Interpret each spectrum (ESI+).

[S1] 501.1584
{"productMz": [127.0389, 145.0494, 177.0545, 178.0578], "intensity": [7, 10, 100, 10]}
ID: Likely formula C22H30O14 ([M+H-H2O]+, ion C22H29O13+). Confidence 0.85. tR 79 s.
Peak formulas, by exact mass: 127.0389: C6H7O3+; 145.0494: C6H9O4+; 177.0545: C10H9O3+
Possible structures for C22H30O14 [M+H-H2O]+ (probability): Sibiricose A5, COc1cc(C=CC(=O)OC2C(O)C(CO)OC2(CO)OC2OC(CO)C(O)C(O)C2O)ccc1O (0.08); Arillatose B, COc1cc(C=CC(=O)OCC2OC(OC3(CO)OC(CO)C(O)C3O)C(O)C(O)C2O)ccc1O (0.06); other (0.86)

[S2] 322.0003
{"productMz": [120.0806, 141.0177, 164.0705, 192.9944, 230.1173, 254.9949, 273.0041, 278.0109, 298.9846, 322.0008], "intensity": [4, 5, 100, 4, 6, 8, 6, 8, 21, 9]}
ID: Ion formula probably C11H11NNaO5P2+. Confidence 0.64. tR 93 s.
Peak formulas, by exact mass: 120.0806: C8H10N+; 164.0705: C9H10NO2+; 254.9949: C8H10NaO4P2+; 278.0109: C10H11NNaO3P2+; 322.0008: C11H11NNaO5P2+ precursor

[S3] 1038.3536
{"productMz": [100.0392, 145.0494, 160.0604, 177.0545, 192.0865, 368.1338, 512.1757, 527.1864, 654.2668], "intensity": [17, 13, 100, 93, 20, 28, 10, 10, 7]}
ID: Fragments with one fitting formula: 160.0604 C6H10NO4+, 145.0494 C6H9O4+, 100.0392 C4H6NO2+. Formula: undetermined. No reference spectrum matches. tR 122 s.

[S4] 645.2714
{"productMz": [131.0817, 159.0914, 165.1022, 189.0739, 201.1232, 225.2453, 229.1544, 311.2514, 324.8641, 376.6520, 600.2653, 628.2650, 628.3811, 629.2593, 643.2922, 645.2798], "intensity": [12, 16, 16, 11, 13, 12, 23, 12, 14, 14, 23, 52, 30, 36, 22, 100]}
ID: Fragments with one fitting formula: 165.1022 C9H13N2O+, 159.0914 C10H11N2+, 131.0817 C5H11N2O2+. Possible markers: 159.0914 (tryptophan immonium). Formula: undetermined. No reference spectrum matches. tR 128 s.

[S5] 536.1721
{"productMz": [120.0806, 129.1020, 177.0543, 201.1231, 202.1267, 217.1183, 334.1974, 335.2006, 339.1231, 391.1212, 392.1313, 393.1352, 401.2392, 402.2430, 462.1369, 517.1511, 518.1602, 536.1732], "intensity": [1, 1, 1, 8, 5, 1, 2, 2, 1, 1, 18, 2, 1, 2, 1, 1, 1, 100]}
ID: Composition C23H31NNaO12+; not identified further. A better scan would help confirm this. tR 131 s.

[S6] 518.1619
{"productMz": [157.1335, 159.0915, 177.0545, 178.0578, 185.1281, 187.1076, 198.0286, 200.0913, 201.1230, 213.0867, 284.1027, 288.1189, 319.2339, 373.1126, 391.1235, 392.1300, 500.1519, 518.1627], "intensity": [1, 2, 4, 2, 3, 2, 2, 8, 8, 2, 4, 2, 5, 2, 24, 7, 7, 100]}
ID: Losses from the precursor: H2O to 500.1519. Fragments with one fitting formula: 159.0915 C10H11N2+, 157.1335 C8H17N2O+. Candidate ion formulas, none certain: C21H24N7O9+, score 0.16. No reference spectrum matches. tR 131 s.

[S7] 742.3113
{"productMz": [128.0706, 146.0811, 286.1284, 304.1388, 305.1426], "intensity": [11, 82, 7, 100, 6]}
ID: Fragments with one fitting formula: 146.0811 C6H12NO3+, 128.0706 C6H10NO2+. Formula: undetermined. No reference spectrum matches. tR 137 s.

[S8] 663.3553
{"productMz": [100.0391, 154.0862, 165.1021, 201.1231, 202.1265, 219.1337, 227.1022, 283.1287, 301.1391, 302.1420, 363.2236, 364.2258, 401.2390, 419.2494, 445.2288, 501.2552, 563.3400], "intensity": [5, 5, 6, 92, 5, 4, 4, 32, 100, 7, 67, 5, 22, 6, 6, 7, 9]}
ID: Candidate ion formulas, none certain: C28H51N6O12+, score 0.66. Top candidate: [M+H]+ of C28H50N6O12. Under C28H51N6O12+: assigned ions: 563.3400 C24H47N6O9+, 501.2552 C22H37N4O9+, 419.2494 C18H35N4O7+, 363.2236 C15H31N4O6+, 301.1391 C13H21N2O6+, 283.1287 C13H19N2O5+, 227.1022 C10H15N2O4+, 219.1337 C9H19N2O4+, 201.1231 C9H17N2O3+, 165.1021 C9H13N2O+, 154.0862 C8H12NO2+, 100.0391 C4H6NO2+. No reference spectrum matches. tR 140 s.

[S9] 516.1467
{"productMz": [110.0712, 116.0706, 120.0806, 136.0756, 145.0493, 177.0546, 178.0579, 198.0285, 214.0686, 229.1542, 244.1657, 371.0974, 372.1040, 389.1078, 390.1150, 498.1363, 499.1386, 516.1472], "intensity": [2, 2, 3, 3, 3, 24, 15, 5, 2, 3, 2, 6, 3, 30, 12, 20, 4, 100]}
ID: Losses from the precursor: H2O to 498.1363. Fragments with one fitting formula: 145.0493 C6H9O4+, 136.0756 C8H10NO+, 120.0806 C8H10N+, 116.0706 C5H10NO2+, 110.0712 C5H8N3+. Candidate ion formulas, none certain: C21H22N7O9+, score 0.37; C21H30N3O8S2+, score 0.09. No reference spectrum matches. tR 146 s.

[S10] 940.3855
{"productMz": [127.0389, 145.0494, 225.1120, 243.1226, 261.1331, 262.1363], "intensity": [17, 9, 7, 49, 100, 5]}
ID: Fragments with one fitting formula: 145.0494 C6H9O4+, 127.0389 C6H7O3+. Formula: undetermined. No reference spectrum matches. tR 147 s.

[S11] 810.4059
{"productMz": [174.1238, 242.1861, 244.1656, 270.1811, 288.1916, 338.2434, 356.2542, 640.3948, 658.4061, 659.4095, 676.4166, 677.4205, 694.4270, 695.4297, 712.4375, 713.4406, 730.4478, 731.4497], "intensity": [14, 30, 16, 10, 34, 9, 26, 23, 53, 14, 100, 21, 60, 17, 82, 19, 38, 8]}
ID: Losses from the precursor: SO3 to 730.4478. Fragments with one fitting formula: 174.1238 C7H16N3O2+. Formula: undetermined. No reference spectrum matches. tR 147 s.

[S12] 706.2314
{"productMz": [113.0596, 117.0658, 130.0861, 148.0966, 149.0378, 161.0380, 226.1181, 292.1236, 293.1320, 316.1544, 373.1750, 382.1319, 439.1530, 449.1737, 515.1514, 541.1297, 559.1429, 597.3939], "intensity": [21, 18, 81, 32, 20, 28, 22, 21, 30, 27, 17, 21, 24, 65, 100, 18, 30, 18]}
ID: Fragments with one fitting formula: 148.0966 C6H14NO3+, 130.0861 C6H12NO2+, 117.0658 C4H9N2O2+, 113.0596 C6H9O2+. Formula: undetermined. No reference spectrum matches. tR 149 s.

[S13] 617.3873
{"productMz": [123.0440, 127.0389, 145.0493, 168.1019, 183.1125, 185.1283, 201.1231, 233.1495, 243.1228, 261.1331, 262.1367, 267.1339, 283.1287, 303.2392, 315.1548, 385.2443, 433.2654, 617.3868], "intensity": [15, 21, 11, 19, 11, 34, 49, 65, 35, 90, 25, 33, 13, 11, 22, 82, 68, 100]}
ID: Ion formula probably C28H53N6O9+. A better scan would help confirm this. Confidence 0.59. tR 150 s.
Peak formulas, by exact mass: 123.0440: C7H7O2+; 127.0389: C6H7O3+; 145.0493: C6H9O4+; 168.1019: C9H14NO2+; 183.1125: C9H15N2O2+; 185.1283: C9H17N2O2+; 201.1231: C9H17N2O3+; 233.1495: C10H21N2O4+; 243.1228: C12H19O5+; 261.1331: C12H21O6+; 267.1339: C13H19N2O4+; 283.1287: C13H19N2O5+; 303.2392: C14H31N4O3+; 315.1548: C14H23N2O6+; 385.2443: C18H33N4O5+; 433.2654: C19H37N4O7+; 617.3868: C28H53N6O9+ precursor
Possible structures for C28H52N6O9 [M+H]+ (probability): CCC(=O)NCCCCCN(O)C(=O)CCC(=O)NCCCCCN(O)C(=O)CCC(=O)NCCCCCN(O)C(C)=O (0.27); other (0.73)

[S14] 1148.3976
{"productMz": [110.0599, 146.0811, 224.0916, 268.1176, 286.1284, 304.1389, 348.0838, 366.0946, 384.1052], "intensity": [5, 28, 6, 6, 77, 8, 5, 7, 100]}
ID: Fragments with one fitting formula: 146.0811 C6H12NO3+, 110.0599 C6H8NO+. Formula: undetermined. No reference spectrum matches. tR 151 s.

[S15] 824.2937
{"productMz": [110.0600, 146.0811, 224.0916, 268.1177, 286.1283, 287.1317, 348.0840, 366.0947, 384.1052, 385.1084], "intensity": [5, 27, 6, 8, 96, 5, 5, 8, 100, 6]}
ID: Fragments with one fitting formula: 146.0811 C6H12NO3+, 110.0600 C6H8NO+. Formula: undetermined. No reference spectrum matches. tR 152 s.

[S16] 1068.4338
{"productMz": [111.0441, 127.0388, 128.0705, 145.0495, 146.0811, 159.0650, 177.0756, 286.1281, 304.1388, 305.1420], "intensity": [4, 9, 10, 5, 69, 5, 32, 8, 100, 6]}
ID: Ion formula probably C43H74NO29+. Confidence 0.51. tR 159 s.
Peak formulas, by exact mass: 111.0441: C6H7O2+; 127.0388: C6H7O3+; 145.0495: C6H9O4+; 159.0650: C7H11O4+; 177.0756: C7H13O5+; 286.1281: C13H20NO6+; 304.1388: C13H22NO7+

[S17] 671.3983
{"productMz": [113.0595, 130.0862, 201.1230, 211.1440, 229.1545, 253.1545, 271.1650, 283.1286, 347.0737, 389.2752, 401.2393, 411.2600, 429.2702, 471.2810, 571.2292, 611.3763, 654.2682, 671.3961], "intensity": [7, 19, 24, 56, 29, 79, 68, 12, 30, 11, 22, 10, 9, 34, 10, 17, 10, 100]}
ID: Losses from the precursor: C2H4O2 to 611.3763. Fragments with one fitting formula: 130.0862 C6H12NO2+, 113.0595 C6H9O2+. Formula: undetermined. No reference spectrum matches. tR 160 s.

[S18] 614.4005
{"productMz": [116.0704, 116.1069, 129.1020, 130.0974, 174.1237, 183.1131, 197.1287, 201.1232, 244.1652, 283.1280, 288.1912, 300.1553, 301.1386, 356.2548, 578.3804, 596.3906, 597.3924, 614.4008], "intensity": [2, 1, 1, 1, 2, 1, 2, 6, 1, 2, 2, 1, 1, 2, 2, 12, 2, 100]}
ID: Losses from the precursor: H2O to 596.3906, 2 H2O to 578.3804. Fragments with one fitting formula: 174.1237 C7H16N3O2+, 130.0974 C5H12N3O+, 129.1020 C6H13N2O+, 116.1069 C6H14NO+, 116.0704 C5H10NO2+. Candidate ion formulas, none certain: C31H56N3O9+, score 0.35. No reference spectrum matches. tR 162 s.

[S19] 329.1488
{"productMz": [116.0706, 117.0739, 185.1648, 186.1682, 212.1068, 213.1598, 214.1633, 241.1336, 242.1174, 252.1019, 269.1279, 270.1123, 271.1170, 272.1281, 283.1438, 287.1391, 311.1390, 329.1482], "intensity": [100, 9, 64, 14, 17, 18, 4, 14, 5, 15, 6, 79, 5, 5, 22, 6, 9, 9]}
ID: Ion formula probably C18H21N2O4+. Confidence 0.58. tR 171 s.
Peak formulas, by exact mass: 116.0706: C5H10NO2+; 212.1068: C14H14NO+; 241.1336: C15H17N2O+; 242.1174: C15H16NO2+; 252.1019: C16H14NO2+; 269.1279: C16H17N2O2+; 270.1123: C16H16NO3+; 272.1281: C16H18NO3+; 283.1438: C17H19N2O2+; 287.1391: C16H19N2O3+; 311.1390: C18H19N2O3+; 329.1482: C18H21N2O4+ precursor

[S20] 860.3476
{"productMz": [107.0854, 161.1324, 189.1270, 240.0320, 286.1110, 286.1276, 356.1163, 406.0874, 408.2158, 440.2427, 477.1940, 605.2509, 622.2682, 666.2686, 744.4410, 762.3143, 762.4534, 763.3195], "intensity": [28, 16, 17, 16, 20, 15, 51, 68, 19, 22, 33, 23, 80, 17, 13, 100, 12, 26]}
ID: Fragments with one fitting formula: 161.1324 C12H17+, 107.0854 C8H11+. Formula: undetermined. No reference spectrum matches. tR 171 s.

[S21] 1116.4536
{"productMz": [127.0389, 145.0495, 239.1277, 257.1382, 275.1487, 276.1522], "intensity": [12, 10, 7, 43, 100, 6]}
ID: Fragments with one fitting formula: 145.0495 C6H9O4+, 127.0389 C6H7O3+. Formula: undetermined. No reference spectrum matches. tR 172 s.

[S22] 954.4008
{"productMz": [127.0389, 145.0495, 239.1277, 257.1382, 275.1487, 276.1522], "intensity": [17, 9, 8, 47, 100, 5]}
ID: Fragments with one fitting formula: 145.0495 C6H9O4+, 127.0389 C6H7O3+. Formula: undetermined. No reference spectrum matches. tR 172 s.

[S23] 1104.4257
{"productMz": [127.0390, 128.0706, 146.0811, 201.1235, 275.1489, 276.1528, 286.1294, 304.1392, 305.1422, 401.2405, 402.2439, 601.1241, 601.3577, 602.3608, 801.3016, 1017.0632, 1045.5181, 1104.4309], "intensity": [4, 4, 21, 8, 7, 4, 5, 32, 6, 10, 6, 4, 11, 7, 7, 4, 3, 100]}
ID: Fragments with one fitting formula: 146.0811 C6H12NO3+, 128.0706 C6H10NO2+, 127.0390 C6H7O3+. Formula: undetermined. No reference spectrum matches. tR 174 s.

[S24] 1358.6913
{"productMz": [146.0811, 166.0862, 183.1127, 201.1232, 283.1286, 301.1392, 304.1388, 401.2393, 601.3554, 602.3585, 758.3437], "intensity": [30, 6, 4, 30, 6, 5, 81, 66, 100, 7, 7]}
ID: Fragments with one fitting formula: 166.0862 C9H12NO2+, 146.0811 C6H12NO3+. Formula: undetermined. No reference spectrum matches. tR 177 s.

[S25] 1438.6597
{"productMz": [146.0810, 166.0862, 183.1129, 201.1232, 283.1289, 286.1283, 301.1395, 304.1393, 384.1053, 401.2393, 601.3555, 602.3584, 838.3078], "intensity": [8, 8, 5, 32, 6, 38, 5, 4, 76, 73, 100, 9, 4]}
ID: Fragments with one fitting formula: 166.0862 C9H12NO2+, 146.0810 C6H12NO3+. Formula: undetermined. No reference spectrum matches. tR 177 s.

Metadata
Species: Streptomyces sp.
MS platform: Q Exactive
Study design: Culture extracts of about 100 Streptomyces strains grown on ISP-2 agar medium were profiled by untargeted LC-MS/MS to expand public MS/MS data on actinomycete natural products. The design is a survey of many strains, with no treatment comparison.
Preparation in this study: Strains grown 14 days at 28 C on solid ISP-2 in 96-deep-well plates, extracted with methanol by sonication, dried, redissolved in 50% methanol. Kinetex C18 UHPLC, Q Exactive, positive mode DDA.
This injection: medium: ISP-2 agar; method: C18 reversed phase, positive mode DDA, Q Exactive; extract: methanol; material: culture extract; time: 14 days
Study: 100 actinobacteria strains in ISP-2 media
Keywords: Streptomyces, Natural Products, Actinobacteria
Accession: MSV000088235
